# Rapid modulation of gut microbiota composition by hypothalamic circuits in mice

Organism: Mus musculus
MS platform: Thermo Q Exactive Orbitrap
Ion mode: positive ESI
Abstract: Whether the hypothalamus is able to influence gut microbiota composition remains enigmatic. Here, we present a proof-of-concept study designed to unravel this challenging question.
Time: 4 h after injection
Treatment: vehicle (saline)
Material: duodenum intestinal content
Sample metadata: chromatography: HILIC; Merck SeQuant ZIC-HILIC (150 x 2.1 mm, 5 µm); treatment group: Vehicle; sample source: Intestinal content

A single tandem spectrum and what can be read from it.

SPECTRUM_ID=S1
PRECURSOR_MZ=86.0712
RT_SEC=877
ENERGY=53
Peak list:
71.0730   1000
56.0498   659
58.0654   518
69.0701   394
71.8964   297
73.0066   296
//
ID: C3H8N3+; most likely C3H7N3 as [M+H]+. No structure assigned.
